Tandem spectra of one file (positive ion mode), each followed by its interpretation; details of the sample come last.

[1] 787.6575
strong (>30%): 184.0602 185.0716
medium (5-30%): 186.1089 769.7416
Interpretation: Best ion formula, uncertain: C45H90N2O6P+. What was isolated is the M+2 isotope of that ion. Retention time: 21.8 min.

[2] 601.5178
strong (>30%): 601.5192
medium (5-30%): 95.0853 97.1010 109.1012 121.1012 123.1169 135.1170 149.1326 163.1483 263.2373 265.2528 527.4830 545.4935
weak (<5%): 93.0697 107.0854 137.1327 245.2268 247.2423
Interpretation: Best ion formula, uncertain: C39H69O4+. Retention time: 22.3 min.
Peak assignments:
601.5192 C39H69O4+ precursor
545.4935 C36H65O3+ (loss of C3H4O)
527.4830 C36H63O2+ (loss of C3H6O2)
265.2528 C18H33O+
263.2373 C18H31O+
247.2423 C18H31+
245.2268 C18H29+
163.1483 C12H19+
149.1326 C11H17+
137.1327 C10H17+
135.1170 C10H15+
123.1169 C9H15+
121.1012 C9H13+
109.1012 C8H13+
107.0854 C8H11+
97.1010 C7H13+
95.0853 C7H11+
93.0697 C7H9+

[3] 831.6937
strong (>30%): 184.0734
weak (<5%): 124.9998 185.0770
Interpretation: C47H96N2O7P+; most likely C47H95N2O7P as [M+H]+. No structure assigned. Retention time: 22.4 min.
Peak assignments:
184.0734 C5H15NO4P+
124.9998 C2H6O4P+

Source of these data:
Organism: Homo sapiens
Preparation in this study: Modified Folch chloroform/methanol extraction of 25 µL plasma; reversed-phase CSH C18 LC with positive ESI on an LTQ Orbitrap Velos; Agilent 6560 IM-QTOF also used.
Study design: Plasma lipidomics of two patient cohorts sampled before and one hour after an intervention: exercise treadmill testing or a planned myocardial infarction. Each patient serves as their own control.
Method: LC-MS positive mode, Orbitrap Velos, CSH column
Extract: modified Folch chloroform/methanol
Material: plasma
Title: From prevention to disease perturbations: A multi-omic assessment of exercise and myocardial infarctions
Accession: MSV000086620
